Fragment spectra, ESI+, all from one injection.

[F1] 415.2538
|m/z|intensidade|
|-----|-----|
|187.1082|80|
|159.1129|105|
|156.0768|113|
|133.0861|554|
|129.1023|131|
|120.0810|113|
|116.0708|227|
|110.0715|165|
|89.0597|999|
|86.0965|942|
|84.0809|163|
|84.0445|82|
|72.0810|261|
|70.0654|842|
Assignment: Ion formula probably C19H35N4O6+. A better scan would help confirm this. (p = 0.73). Observed at 2.5 min.
Fragment ions: 70.0654 = C4H8N+; 72.0810 = C4H10N+; 84.0445 = C4H6NO+; 84.0809 = C5H10N+; 86.0965 = C5H12N+; 89.0597 = C4H9O2+; 110.0715 = C5H8N3+; 116.0708 = C5H10NO2+; 120.0810 = C8H10N+; 129.1023 = C6H13N2O+; 133.0861 = C6H13O3+; 156.0768 = C6H10N3O2+; 159.1129 = C7H15N2O2+; 187.1082 = C8H15N2O3+

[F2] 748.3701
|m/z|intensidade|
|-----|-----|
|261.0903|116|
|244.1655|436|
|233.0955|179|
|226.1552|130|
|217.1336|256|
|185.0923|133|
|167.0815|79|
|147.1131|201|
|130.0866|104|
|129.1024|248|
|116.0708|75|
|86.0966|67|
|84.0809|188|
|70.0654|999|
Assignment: Likely CSCCC(NC(=O)C(N)CCC(=O)O)C(=O)N1CCCC1C(=O)NC(Cc1ccccc1)C(=O)N1CCCC1C(=O)NC(CCCCN)C(=O)O or a close isomer (C35H53N7O9S, [M+H]+). (p = 0.78). Observed at 2.5 min.
Possible structures for C35H53N7O9S [M+H]+ (probability): CSCCC(NC(=O)C(N)CCC(=O)O)C(=O)N1CCCC1C(=O)NC(Cc1ccccc1)C(=O)N1CCCC1C(=O)NC(CCCCN)C(=O)O 0.78; something else 0.22
Fragment ions: 70.0654 = C4H8N+; 84.0809 = C5H10N+; 86.0966 = C5H12N+; 116.0708 = C5H10NO2+; 129.1024 = C6H13N2O+; 130.0866 = C6H12NO2+; 147.1131 = C6H15N2O2+; 167.0815 = C8H11N2O2+; 185.0923 = C8H13N2O3+; 217.1336 = C13H17N2O+; 226.1552 = C11H20N3O2+; 244.1655 = C11H22N3O3+

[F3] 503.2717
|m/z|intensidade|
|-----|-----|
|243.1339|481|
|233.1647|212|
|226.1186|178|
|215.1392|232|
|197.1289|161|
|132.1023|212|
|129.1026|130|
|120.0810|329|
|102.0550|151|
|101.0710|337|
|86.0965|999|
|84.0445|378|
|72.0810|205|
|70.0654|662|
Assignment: Likely formula C22H38N4O9 ([M+H]+, ion C22H39N4O9+). (p = 0.71). Observed at 2.5 min.
Possible structures for C22H38N4O9 [M+H]+ (probability): CC(C)CC(N)C(=O)NC(CCC(=O)O)C(=O)NC(CCC(=O)O)C(=O)NC(CC(C)C)C(=O)O 0.13; something else 0.87
Fragment ions: 70.0654 = C4H8N+; 72.0810 = C4H10N+; 84.0445 = C4H6NO+; 86.0965 = C5H12N+; 101.0710 = C4H9N2O+; 102.0550 = C4H8NO2+; 120.0810 = C8H10N+; 129.1026 = C6H13N2O+; 132.1023 = C6H14NO2+; 197.1289 = C10H17N2O2+; 215.1392 = C10H19N2O3+; 226.1186 = C10H16N3O3+; 233.1647 = C14H21N2O+; 243.1339 = C11H19N2O4+

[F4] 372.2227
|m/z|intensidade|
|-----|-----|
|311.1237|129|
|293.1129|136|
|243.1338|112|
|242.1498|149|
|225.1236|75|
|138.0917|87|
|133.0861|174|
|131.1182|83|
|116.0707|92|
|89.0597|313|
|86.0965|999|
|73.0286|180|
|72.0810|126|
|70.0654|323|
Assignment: Ion formula probably C15H34NO9+. A better scan would help confirm this. (p = 0.79). Observed at 2.6 min.
Fragment ions: 73.0286 = C3H5O2+; 89.0597 = C4H9O2+; 133.0861 = C6H13O3+

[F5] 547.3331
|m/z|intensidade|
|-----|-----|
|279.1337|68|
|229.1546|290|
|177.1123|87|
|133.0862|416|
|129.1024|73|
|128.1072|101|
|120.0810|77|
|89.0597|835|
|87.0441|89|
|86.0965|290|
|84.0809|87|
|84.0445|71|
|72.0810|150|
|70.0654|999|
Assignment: Small ions: 133.0862 C6H13O3+, 129.1024 C6H13N2O+, 128.1072 C7H14NO+, 120.0810 C8H10N+, 89.0597 C4H9O2+, 87.0441 C4H7O2+, 86.0965 C5H12N+, 84.0809 C5H10N+, 84.0445 C4H6NO+, 72.0810 C4H10N+, 70.0654 C4H8N+. Possible markers: 133.0862 (polyethylene glycol unit), 89.0597 (polyethylene glycol unit), 86.0965 (leucine or isoleucine immonium). Observed at 2.7 min.

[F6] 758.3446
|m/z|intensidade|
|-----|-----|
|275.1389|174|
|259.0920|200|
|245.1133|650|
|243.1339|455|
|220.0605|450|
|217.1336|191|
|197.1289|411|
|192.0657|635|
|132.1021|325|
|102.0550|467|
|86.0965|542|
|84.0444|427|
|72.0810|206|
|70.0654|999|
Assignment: Small ions: 132.1021 C6H14NO2+, 102.0550 C4H8NO2+, 86.0965 C5H12N+, 84.0444 C4H6NO+, 72.0810 C4H10N+, 70.0654 C4H8N+. Possible markers: 86.0965 (leucine or isoleucine immonium), 84.0444 (glutamate or glutamine fragment), 70.0654 (proline immonium). Observed at 2.8 min.

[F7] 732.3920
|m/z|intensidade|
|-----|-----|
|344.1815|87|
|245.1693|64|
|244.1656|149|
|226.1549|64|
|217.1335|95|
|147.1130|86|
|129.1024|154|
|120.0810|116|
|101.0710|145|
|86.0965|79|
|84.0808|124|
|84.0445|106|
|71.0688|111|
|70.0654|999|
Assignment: [M+Na]+ of C33H55N7O10; a weak lead is CC(C)CC(NC(=O)C(NC(=O)C1CCCN1C(=O)C(N)CCC(=O)O)C(C)C)C(=O)NCC(=O)N1CCCC1C(=O)NC(C(=O)O)C(C)C or something close to it. Another ion of the same compound would help confirm this. (p = 0.66). Observed at 2.8 min.
Fragment ions: 70.0654 = C4H8N+; 84.0445 = C4H6NO+; 84.0808 = C5H10N+; 86.0965 = C5H12N+; 101.0710 = C4H9N2O+; 120.0810 = C8H10N+; 129.1024 = C6H13N2O+; 147.1130 = C6H15N2O2+; 217.1335 = C13H17N2O+; 226.1549 = C11H20N3O2+; 244.1656 = C11H22N3O3+

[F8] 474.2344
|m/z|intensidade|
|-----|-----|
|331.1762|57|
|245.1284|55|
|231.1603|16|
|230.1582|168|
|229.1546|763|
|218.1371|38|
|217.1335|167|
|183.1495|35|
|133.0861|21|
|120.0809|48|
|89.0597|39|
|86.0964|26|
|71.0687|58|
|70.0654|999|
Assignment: Ion formula probably C23H32N5O6+. Another ion of the same compound would help confirm this. (p = 0.70). Observed at 2.9 min.
Fragment ions: 70.0654 = C4H8N+; 120.0809 = C8H10N+; 217.1335 = C13H17N2O+; 229.1546 = C11H21N2O3+; 245.1284 = C14H17N2O2+; 331.1762 = C17H23N4O3+

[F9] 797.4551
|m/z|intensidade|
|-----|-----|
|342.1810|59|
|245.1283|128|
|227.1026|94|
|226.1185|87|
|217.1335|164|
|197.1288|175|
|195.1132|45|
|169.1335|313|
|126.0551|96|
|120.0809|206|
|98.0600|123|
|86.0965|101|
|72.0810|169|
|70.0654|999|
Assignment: Ion formula probably C40H61N8O9+. (p = 0.81). Observed at 3.0 min.
Fragment ions: 70.0654 = C4H8N+; 72.0810 = C4H10N+; 86.0965 = C5H12N+; 98.0600 = C5H8NO+; 120.0809 = C8H10N+; 126.0551 = C6H8NO2+; 169.1335 = C9H17N2O+; 195.1132 = C10H15N2O2+; 197.1288 = C10H17N2O2+; 217.1335 = C13H17N2O+; 226.1185 = C10H16N3O3+; 227.1026 = C10H15N2O4+; 245.1283 = C14H17N2O2+; 342.1810 = C19H24N3O3+

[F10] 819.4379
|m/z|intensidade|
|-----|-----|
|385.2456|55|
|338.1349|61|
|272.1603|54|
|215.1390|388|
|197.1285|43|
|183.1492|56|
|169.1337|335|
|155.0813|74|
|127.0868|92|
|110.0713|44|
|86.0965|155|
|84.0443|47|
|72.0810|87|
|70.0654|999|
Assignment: Likely formula C40H60N8O9 ([M+Na]+, ion C40H60N8NaO9+). Another ion of the same compound would help confirm this. (p = 0.76). Observed at 3.1 min.
Fragment ions: 70.0654 = C4H8N+; 72.0810 = C4H10N+; 84.0443 = C4H6NO+; 86.0965 = C5H12N+; 110.0713 = C5H8N3+; 127.0868 = C6H11N2O+; 155.0813 = C7H11N2O2+; 169.1337 = C9H17N2O+; 183.1492 = C10H19N2O+; 197.1285 = C10H17N2O2+; 215.1390 = C10H19N2O3+

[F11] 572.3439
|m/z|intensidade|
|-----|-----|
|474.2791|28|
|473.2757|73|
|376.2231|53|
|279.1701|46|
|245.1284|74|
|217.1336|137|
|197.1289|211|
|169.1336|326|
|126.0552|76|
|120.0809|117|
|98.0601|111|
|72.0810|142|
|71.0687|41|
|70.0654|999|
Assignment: [M+H]+ of C30H45N5O6; a weak lead is CC(C)CC(NC(=O)C(Cc1ccccc1)NC(=O)C1CCCN1C(=O)C1CCCN1C(=O)C(N)C(C)C)C(=O)O or something close to it. (p = 0.61). Observed at 3.2 min.
Possible structures for C30H45N5O6 [M+H]+ (probability): CC(C)CC(NC(=O)C(Cc1ccccc1)NC(=O)C1CCCN1C(=O)C1CCCN1C(=O)C(N)C(C)C)C(=O)O 0.61; something else 0.39
Fragment ions: 70.0654 = C4H8N+; 72.0810 = C4H10N+; 98.0601 = C5H8NO+; 120.0809 = C8H10N+; 126.0552 = C6H8NO2+; 169.1336 = C9H17N2O+; 197.1289 = C10H17N2O2+; 217.1336 = C13H17N2O+; 245.1284 = C14H17N2O2+; 279.1701 = C15H23N2O3+; 376.2231 = C20H30N3O4+; 473.2757 = C25H37N4O5+ (loss of C5H9NO)

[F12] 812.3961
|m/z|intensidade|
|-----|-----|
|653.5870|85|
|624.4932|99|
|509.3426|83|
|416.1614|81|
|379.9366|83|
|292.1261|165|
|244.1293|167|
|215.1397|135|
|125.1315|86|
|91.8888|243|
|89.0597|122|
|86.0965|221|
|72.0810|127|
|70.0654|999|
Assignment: [M+Na]+ of C41H55N7O9; a weak lead is CCC(C)C(NC(=O)C1CCCN1C(=O)CNC(=O)C1CCCN1C(=O)C(Cc1ccccc1)NC(=O)C1CCCN1C(=O)C(N)Cc1ccc(O)cc1)C(=O)O or something close to it. Another ion of the same compound would help confirm this. (p = 0.63). Observed at 3.2 min.
Fragment ions: 70.0654 = C4H8N+; 72.0810 = C4H10N+; 86.0965 = C5H12N+; 215.1397 = C10H19N2O3+

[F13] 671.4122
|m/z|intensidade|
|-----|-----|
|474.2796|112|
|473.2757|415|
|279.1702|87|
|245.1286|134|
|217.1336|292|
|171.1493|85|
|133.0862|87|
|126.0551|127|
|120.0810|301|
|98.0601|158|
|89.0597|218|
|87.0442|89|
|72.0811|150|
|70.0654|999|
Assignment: [M+H]+ of C35H54N6O7; a weak lead is CC(C)CC(NC(=O)C(Cc1ccccc1)NC(=O)C1CCCN1C(=O)C1CCCN1C(=O)C(NC(=O)C(N)C(C)C)C(C)C)C(=O)O or something close to it. Likely class: Polypeptides. (p = 0.58). Observed at 3.3 min.
Possible structures for C35H54N6O7 [M+H]+ (probability): CC(C)CC(NC(=O)C(Cc1ccccc1)NC(=O)C1CCCN1C(=O)C1CCCN1C(=O)C(NC(=O)C(N)C(C)C)C(C)C)C(=O)O 0.58; CCC(C)C(NC(=O)C(Cc1ccccc1)NC(=O)C1CCCN1C(=O)C1CCCN1C(=O)C(NC(=O)C(N)C(C)C)C(C)C)C(=O)O (in silico) 0.04; something else 0.38
Fragment ions: 70.0654 = C4H8N+; 72.0811 = C4H10N+; 87.0442 = C4H7O2+; 98.0601 = C5H8NO+; 120.0810 = C8H10N+; 126.0551 = C6H8NO2+; 171.1493 = C9H19N2O+; 217.1336 = C13H17N2O+; 245.1286 = C14H17N2O2+; 279.1702 = C15H23N2O3+; 473.2757 = C25H37N4O5+

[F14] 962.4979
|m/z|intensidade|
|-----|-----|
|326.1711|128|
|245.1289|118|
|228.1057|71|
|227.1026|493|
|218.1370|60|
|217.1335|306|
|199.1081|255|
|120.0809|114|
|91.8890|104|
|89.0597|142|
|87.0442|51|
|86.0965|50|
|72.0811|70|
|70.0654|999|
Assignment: Likely formula C48H67N9O12 ([M+H]+, ion C48H68N9O12+). (p = 0.88). Observed at 3.3 min.
Possible structures for C48H67N9O12 [M+H]+ (probability): CC(NC(=O)C(N)C(C)C)C(=O)N1CCCC1C(=O)NC(Cc1ccccc1)C(=O)N1CCCC1C(=O)NC(CCC(=O)O)C(=O)NC(C(=O)NC(Cc1ccccc1)C(=O)NCC(=O)O)C(C)C (in silico) 0.10; something else 0.90
Fragment ions: 70.0654 = C4H8N+; 72.0811 = C4H10N+; 86.0965 = C5H12N+; 87.0442 = C4H7O2+; 120.0809 = C8H10N+; 199.1081 = C9H15N2O3+; 217.1335 = C13H17N2O+; 227.1026 = C10H15N2O4+; 245.1289 = C14H17N2O2+; 326.1711 = C15H24N3O5+

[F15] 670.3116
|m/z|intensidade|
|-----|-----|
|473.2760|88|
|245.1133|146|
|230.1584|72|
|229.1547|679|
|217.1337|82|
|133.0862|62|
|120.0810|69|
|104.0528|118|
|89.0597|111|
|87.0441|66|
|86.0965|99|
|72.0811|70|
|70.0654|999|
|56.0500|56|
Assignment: Small ions: 133.0862 C6H13O3+, 120.0810 C8H10N+, 89.0597 C4H9O2+, 87.0441 C4H7O2+, 86.0965 C5H12N+, 72.0811 C4H10N+, 70.0654 C4H8N+, 56.0500 C3H6N+. Possible markers: 70.0654 (proline immonium). Observed at 3.3 min.

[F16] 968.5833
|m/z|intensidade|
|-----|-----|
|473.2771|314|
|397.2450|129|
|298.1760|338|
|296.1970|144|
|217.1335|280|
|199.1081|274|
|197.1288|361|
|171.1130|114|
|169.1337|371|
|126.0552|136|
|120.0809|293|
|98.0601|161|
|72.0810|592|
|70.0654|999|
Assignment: Likely formula C49H77N9O11 ([M+H]+, ion C49H78N9O11+). Likely class: Polypeptides. (p = 0.86). Observed at 3.5 min.
Possible structures for C49H77N9O11 [M+H]+ (probability): CC(C)CC(NC(=O)C(Cc1ccccc1)NC(=O)C1CCCN1C(=O)C1CCCN1C(=O)C(NC(=O)C(NC(=O)C(NC(=O)C1CCCN1C(=O)C(N)C(C)O)C(C)C)C(C)C)C(C)C)C(=O)O 0.14; something else 0.86
Fragment ions: 70.0654 = C4H8N+; 72.0810 = C4H10N+; 98.0601 = C5H8NO+; 120.0809 = C8H10N+; 126.0552 = C6H8NO2+; 169.1337 = C9H17N2O+; 171.1130 = C8H15N2O2+; 197.1288 = C10H17N2O2+; 199.1081 = C9H15N2O3+; 217.1335 = C13H17N2O+; 296.1970 = C15H26N3O3+; 298.1760 = C14H24N3O4+

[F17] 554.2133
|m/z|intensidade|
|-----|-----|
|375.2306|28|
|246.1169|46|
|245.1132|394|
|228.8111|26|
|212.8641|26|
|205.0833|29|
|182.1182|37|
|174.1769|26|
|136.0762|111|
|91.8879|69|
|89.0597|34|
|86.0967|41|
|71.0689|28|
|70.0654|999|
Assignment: Small ions: 136.0762 C8H10NO+, 70.0654 C4H8N+. Possible markers: 70.0654 (proline immonium). Observed at 3.5 min.

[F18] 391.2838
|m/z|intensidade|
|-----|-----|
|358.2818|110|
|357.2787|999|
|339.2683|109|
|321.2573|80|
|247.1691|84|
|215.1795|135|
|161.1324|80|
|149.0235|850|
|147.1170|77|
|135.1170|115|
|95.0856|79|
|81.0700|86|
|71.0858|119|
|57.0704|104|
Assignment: Composition C24H39O4+; not identified further. Possibly formed in the source. (p = 1.00). Observed at 4.9 min.
Fragment ions: 57.0704 = C4H9+; 71.0858 = C5H11+; 81.0700 = C6H9+; 95.0856 = C7H11+; 135.1170 = C10H15+; 147.1170 = C11H15+; 149.0235 = C8H5O3+; 161.1324 = C12H17+; 215.1795 = C16H23+; 247.1691 = C16H23O2+

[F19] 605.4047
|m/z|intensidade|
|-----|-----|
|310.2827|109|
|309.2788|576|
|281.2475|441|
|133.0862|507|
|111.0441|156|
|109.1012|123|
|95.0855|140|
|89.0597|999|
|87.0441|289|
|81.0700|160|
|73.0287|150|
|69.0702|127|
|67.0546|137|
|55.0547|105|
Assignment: Formula candidates: C35H57O8+ (score 0.87, explains 93%). Top candidate: [M+H]+ of C35H56O8. Under C35H57O8+: assigned ions: 309.2788 C20H37O2+, 281.2475 C18H33O2+, 111.0441 C6H7O2+, 109.1012 C8H13+, 95.0855 C7H11+, 87.0441 C4H7O2+, 81.0700 C6H9+, 73.0287 C3H5O2+, 69.0702 C5H9+, 67.0546 C5H7+, 55.0547 C4H7+. Observed at 6.1 min.

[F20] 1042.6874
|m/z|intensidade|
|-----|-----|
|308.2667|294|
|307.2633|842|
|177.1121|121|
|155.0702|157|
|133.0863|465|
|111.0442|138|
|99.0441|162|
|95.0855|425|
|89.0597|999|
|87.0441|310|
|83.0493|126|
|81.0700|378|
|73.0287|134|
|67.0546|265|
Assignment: Small ions: 155.0702 C8H11O3+, 133.0863 C6H13O3+, 111.0442 C6H7O2+, 99.0441 C5H7O2+, 95.0855 C7H11+, 89.0597 C4H9O2+, 87.0441 C4H7O2+, 83.0493 C5H7O+, 81.0700 C6H9+, 73.0287 C3H5O2+, 67.0546 C5H7+. Possible markers: 133.0863 (polyethylene glycol unit), 89.0597 (polyethylene glycol unit). Observed at 6.4 min.

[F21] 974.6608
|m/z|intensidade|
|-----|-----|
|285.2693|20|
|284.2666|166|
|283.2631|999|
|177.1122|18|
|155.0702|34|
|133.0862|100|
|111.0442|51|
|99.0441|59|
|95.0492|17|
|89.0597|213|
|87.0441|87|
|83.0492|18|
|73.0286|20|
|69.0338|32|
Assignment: Small ions: 133.0862 C6H13O3+, 111.0442 C6H7O2+, 99.0441 C5H7O2+, 89.0597 C4H9O2+, 87.0441 C4H7O2+. Possible markers: 89.0597 (polyethylene glycol unit). Observed at 6.7 min.

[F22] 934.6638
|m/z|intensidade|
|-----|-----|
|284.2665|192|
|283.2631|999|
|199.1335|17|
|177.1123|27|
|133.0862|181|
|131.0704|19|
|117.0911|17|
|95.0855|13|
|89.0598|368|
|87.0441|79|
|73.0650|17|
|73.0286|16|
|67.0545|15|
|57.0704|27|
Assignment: Likely CCCCCCCCCCCCCCCC(=O)OCCOCCOCCOCCOCCOCCOCCOCCOCCOCCOCCOCCOCCOCCOCCO or a close isomer (C46H92O17, [M+NH4]+). Likely class: Fatty Acyls. (p = 0.71). Observed at 6.7 min.
Possible structures for C46H92O17 [M+NH4]+ (probability): CCCCCCCCCCCCCCCC(=O)OCCOCCOCCOCCOCCOCCOCCOCCOCCOCCOCCOCCOCCOCCOCCO 0.71; something else 0.29
Fragment ions: 87.0441 = C4H7O2+; 89.0598 = C4H9O2+; 133.0862 = C6H13O3+; 283.2631 = C18H35O2+

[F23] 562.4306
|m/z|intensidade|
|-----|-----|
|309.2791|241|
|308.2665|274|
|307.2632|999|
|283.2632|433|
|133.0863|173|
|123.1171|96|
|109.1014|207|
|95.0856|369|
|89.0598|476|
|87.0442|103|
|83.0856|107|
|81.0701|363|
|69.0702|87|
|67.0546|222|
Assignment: Likely CCCCCC=CCC=CCCCCCCCC(=O)OCCOCCOCCOCCOCCOCCO or a close isomer (C30H56O8, [M+NH4]+). (p = 0.74). Observed at 6.7 min.
Possible structures for C30H56O8 [M+NH4]+ (probability): CCCCCC=CCC=CCCCCCCCC(=O)OCCOCCOCCOCCOCCOCCO 0.74; something else 0.26
Fragment ions: 67.0546 = C5H7+; 69.0702 = C5H9+; 81.0701 = C6H9+; 83.0856 = C6H11+; 87.0442 = C4H7O2+; 95.0856 = C7H11+; 109.1014 = C8H13+; 123.1171 = C9H15+; 283.2632 = C18H35O2+; 307.2632 = C20H35O2+; 309.2791 = C20H37O2+

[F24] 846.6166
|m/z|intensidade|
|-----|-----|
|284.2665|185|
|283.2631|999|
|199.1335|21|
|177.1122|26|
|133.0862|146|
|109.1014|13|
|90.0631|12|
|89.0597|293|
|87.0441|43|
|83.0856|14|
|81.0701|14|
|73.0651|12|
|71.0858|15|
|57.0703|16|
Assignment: Likely CCCCCCCCCCCCCCCC(=O)OCCOCCOCCOCCOCCOCCOCCOCCOCCOCCOCCOCCOCCO or a close isomer (C42H84O15, [M+NH4]+). Likely class: Fatty Acyls. (p = 0.74). Observed at 6.8 min.
Possible structures for C42H84O15 [M+NH4]+ (probability): CCCCCCCCCCCCCCCC(=O)OCCOCCOCCOCCOCCOCCOCCOCCOCCOCCOCCOCCOCCO 0.74; something else 0.26
Fragment ions: 87.0441 = C4H7O2+; 89.0597 = C4H9O2+; 133.0862 = C6H13O3+; 283.2631 = C18H35O2+

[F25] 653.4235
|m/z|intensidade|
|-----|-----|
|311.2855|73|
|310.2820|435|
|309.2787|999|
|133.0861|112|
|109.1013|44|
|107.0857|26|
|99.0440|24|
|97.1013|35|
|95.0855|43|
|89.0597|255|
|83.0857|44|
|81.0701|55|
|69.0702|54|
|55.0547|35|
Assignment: Small ions: 133.0861 C6H13O3+, 89.0597 C4H9O2+, 81.0701 C6H9+, 69.0702 C5H9+. Possible markers: 89.0597 (polyethylene glycol unit). Observed at 6.9 min.

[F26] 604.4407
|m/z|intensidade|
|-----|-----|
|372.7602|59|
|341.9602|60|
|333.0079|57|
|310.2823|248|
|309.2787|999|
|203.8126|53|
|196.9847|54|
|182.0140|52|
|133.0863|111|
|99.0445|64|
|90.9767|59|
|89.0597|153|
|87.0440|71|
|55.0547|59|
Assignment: Ion formula probably C30H63NNaO9+. Another ion of the same compound would help confirm this. (p = 0.83). Observed at 7.0 min.
Fragment ions: 55.0547 = C4H7+; 87.0440 = C4H7O2+; 89.0597 = C4H9O2+; 99.0445 = C5H7O2+; 133.0863 = C6H13O3+; 309.2787 = C20H37O2+

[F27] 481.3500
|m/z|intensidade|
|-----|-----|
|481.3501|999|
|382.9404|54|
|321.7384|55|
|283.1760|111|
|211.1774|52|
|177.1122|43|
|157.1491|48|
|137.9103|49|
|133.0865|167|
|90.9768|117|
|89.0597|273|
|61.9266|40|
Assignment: Composition C26H50NaO6+; not identified further. Another ion of the same compound would help confirm this. Observed at 7.0 min.

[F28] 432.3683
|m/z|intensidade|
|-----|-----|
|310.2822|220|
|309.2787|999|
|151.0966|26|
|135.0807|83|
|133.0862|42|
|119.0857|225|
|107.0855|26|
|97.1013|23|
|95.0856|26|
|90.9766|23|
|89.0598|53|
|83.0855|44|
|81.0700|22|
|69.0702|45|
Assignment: Likely formula C24H46O5 ([M+NH4]+, ion C24H50NO5+). Much of the strong signal is not assigned to this ion. Observed at 7.1 min.

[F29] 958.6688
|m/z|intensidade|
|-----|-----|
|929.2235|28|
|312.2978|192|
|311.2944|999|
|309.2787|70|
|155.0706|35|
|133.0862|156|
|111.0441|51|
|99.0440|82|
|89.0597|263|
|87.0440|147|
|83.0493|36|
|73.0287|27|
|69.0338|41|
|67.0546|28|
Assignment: Small ions: 133.0862 C6H13O3+, 111.0441 C6H7O2+, 99.0440 C5H7O2+, 89.0597 C4H9O2+, 87.0440 C4H7O2+. Possible markers: 133.0862 (polyethylene glycol unit), 89.0597 (polyethylene glycol unit). Observed at 7.2 min.

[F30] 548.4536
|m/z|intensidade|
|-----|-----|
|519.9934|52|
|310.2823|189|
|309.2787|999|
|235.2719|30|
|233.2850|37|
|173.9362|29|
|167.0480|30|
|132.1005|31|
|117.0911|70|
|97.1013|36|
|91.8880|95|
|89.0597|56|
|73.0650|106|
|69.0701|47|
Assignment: Small ions: 117.0911 C6H13O2+, 89.0597 C4H9O2+, 73.0650 C4H9O+. Observed at 7.5 min.

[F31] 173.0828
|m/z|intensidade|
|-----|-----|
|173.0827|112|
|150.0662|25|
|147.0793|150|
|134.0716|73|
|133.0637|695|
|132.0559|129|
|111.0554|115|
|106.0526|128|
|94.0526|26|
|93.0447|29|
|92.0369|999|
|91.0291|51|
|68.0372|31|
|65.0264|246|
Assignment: Ion formula probably C9H9N4+. Possibly formed in the source. (p = 0.89). Observed at 7.7 min.
Fragment ions: 65.0264 = C4H3N+•; 91.0291 = C5H3N2+ (loss of C4H6N2); 92.0369 = C5H4N2+•; 106.0526 = C6H6N2+•; 132.0559 = C7H6N3+ (loss of C2H3N); 133.0637 = C7H7N3+•; 134.0716 = C7H8N3+ (loss of C2HN); 147.0793 = C8H9N3+•; 173.0827 = C9H9N4+ (precursor)

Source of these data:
Species: Lactobacillus gasseri
Acquired on: Q Exactive
Preparation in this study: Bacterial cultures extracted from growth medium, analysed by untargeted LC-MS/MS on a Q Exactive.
This injection: treatment: bile acids added; material: bacterial culture; strain: G000014425 | Lactobacillus gasseri MV-22; time: 72 h
Title: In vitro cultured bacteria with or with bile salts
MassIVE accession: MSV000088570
